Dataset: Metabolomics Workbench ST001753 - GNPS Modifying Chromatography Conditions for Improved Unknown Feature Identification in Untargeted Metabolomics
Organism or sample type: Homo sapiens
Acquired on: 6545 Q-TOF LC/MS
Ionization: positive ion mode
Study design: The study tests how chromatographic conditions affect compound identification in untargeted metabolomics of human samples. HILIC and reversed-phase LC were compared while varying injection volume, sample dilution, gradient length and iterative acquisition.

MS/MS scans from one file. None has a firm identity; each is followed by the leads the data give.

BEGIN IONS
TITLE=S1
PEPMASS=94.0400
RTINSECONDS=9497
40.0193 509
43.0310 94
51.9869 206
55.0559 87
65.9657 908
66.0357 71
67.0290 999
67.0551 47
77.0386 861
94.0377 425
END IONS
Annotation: Precursor loses HCN to 67.0290. Small ions: 77.0386 C6H5+, 67.0290 C3H3N2+, 40.0193 C2H2N+. No formula scored well. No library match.

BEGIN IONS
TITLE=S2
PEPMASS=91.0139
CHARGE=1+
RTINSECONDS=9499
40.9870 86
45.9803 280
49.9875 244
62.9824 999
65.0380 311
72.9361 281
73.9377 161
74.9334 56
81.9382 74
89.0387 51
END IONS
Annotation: Likely inorganic or metal-containing ion. (p = 0.80)

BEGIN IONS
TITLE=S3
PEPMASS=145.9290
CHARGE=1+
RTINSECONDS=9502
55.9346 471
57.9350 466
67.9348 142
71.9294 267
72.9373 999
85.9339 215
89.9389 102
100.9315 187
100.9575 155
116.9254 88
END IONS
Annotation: Likely inorganic or metal-containing ion. (p = 0.80)

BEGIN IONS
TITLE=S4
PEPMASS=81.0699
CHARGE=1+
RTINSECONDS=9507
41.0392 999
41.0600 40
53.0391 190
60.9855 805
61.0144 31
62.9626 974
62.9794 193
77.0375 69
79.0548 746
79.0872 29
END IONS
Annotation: Tentative composition C6H9+. A better scan would help confirm this.

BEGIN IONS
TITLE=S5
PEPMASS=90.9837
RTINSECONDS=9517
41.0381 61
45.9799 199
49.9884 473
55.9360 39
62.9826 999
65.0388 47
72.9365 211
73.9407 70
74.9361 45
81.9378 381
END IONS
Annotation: Likely inorganic or metal-containing ion. (p = 0.80)

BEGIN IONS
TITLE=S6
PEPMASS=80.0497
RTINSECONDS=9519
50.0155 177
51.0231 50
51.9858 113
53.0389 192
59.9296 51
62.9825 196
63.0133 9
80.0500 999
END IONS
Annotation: Ion formula C5H6N+; adduct and structure open. (p = 0.96).
Peak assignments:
51.0231: C4H3+ (CH3N lost)
53.0389: C4H5+ (HCN lost)
80.0500: precursor

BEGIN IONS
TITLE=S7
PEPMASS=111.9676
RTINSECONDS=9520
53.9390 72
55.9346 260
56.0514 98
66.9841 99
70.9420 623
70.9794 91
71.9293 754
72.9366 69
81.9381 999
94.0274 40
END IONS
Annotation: Likely inorganic or metal-containing ion. (p = 0.80)

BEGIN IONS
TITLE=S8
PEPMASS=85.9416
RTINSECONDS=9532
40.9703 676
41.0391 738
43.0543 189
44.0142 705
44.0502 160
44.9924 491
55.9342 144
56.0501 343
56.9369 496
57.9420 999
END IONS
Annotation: No formula scored well. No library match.

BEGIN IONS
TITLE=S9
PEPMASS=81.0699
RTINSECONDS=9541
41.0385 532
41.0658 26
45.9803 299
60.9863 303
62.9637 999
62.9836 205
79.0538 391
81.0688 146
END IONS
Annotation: The ion at 41.0385 would be the monomer if this is a proton-bound dimer. Small ions: 79.0538 C6H7+, 41.0385 C3H5+. No formula scored well. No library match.

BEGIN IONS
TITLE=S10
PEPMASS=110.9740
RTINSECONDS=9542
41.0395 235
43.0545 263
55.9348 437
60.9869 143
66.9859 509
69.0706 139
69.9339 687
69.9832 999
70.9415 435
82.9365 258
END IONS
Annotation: No formula scored well. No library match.

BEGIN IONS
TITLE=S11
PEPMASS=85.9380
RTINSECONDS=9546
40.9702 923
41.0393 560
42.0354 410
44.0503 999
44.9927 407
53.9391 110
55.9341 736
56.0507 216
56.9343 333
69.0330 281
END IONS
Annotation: No formula scored well. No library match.

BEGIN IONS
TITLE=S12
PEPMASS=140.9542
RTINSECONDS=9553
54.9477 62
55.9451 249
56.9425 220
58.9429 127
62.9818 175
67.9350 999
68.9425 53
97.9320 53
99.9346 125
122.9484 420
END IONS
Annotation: Likely inorganic or metal-containing ion. (p = 0.80)

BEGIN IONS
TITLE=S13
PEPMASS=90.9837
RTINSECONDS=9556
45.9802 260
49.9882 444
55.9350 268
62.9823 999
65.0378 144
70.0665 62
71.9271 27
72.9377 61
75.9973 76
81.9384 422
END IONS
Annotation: Likely inorganic or metal-containing ion. (p = 0.80)

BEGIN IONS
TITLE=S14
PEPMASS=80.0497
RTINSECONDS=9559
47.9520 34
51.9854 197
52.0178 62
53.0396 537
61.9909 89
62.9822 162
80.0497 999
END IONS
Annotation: Likely formula C5H5N ([M+H]+, ion C5H6N+). A better scan would help confirm this. (p = 0.78).
Chance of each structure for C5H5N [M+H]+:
Pyridine, c1ccncc1: 0.12
none of these: 0.88
Peak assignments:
52.0178: C3H2N+ (C2H4 lost)
53.0396: C4H5+ (HCN lost)
80.0497: precursor

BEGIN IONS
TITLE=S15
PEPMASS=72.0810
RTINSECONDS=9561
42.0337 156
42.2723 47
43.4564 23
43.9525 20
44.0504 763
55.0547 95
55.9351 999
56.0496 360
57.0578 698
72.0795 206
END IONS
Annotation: Tentative composition C4H10N+. (p = 0.64).
Peak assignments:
42.0337: C2H4N+ (C2H6 lost)
44.0504: C2H6N+ (C2H4 lost)
55.0547: C4H7+ (NH3 lost)
56.0496: C3H6N+ (CH4 lost)
72.0795: precursor

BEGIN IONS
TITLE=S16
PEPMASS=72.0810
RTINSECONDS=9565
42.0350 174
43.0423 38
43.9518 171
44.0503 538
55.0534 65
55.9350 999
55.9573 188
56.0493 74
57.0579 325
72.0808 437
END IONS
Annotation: Tentative composition C4H10N+.

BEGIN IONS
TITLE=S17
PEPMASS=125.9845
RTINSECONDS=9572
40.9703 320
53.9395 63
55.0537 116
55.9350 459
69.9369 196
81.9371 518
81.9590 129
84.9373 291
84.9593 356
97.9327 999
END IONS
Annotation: Likely inorganic or metal-containing ion. (p = 0.80)

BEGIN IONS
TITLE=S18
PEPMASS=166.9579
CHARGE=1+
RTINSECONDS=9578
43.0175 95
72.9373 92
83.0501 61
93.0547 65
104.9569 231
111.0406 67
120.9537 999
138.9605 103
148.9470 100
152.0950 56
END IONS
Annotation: Likely inorganic or metal-containing ion. (p = 0.80)

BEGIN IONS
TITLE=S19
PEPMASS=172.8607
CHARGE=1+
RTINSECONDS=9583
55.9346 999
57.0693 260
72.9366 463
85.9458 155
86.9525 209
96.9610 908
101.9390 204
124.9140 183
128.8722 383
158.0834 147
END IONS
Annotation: Likely inorganic or metal-containing ion. (p = 0.80)

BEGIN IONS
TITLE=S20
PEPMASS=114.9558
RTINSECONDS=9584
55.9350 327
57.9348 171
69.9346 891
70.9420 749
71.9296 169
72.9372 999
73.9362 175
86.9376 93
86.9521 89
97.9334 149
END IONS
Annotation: Likely inorganic or metal-containing ion. (p = 0.80)

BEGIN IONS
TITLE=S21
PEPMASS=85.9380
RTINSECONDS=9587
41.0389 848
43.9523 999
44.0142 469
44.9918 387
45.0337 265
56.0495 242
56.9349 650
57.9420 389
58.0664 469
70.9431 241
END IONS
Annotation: Precursor loses CO to 57.9420. No formula scored well. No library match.

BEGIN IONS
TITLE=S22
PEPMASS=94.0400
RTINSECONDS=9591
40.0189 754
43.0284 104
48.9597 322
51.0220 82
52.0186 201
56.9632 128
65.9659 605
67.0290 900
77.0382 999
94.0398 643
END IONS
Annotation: Likely formula C4H3N3 ([M+H]+, ion C4H4N3+).

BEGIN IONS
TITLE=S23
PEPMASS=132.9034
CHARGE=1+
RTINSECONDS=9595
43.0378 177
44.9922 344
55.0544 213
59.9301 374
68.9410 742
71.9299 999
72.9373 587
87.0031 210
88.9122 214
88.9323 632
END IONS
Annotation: No formula scored well. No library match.

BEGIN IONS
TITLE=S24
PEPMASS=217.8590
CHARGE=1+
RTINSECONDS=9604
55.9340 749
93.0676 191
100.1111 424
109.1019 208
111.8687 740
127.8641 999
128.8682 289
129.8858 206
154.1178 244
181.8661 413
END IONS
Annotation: Likely inorganic or metal-containing ion. A better scan would help confirm this. (p = 0.78)

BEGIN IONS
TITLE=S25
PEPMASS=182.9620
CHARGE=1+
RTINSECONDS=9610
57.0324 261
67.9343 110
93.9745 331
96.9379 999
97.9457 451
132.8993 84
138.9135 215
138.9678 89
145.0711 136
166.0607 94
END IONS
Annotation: Likely inorganic or metal-containing ion. (p = 0.80)

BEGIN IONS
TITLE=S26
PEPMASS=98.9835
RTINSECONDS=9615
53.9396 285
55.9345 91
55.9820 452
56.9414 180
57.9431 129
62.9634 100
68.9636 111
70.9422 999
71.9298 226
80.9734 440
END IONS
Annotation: Likely inorganic or metal-containing ion. (p = 0.80)

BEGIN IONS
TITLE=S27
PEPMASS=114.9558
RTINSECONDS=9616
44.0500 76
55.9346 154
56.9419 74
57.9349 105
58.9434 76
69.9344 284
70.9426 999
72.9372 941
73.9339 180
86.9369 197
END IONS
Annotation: Likely inorganic or metal-containing ion. (p = 0.80)

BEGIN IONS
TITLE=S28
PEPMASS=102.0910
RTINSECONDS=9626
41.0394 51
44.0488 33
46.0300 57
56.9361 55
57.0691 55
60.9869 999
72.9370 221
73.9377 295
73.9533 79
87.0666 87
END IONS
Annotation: Tentative composition C5H12NO+. This spectrum alone may not be enough to confirm it. Much of the strong signal is not assigned to this ion.

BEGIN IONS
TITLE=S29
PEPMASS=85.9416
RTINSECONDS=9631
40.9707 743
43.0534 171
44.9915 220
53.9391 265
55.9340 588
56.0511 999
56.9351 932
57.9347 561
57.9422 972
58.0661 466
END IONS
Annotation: No formula scored well. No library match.

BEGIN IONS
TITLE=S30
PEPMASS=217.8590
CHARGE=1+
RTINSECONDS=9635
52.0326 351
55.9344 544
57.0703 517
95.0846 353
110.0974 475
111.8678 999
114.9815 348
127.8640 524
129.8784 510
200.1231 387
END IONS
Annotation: No formula scored well. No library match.

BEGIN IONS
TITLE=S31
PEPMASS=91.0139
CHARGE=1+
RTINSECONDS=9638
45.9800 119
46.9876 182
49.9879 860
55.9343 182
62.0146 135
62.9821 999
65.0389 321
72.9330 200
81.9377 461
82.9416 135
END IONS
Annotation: Likely inorganic or metal-containing ion. (p = 0.80)

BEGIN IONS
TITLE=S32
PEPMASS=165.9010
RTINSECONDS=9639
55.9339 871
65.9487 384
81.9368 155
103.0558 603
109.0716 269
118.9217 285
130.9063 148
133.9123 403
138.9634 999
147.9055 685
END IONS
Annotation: No formula scored well. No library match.

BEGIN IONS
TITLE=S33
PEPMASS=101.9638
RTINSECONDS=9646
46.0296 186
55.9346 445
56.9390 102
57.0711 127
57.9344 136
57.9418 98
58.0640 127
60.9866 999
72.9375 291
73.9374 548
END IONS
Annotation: Likely inorganic or metal-containing ion. (p = 0.80)

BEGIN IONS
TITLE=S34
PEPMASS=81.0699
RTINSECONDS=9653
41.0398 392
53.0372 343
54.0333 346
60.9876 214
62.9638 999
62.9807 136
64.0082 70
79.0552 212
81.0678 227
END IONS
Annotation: Small ions: 79.0552 C6H7+. No formula scored well. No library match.
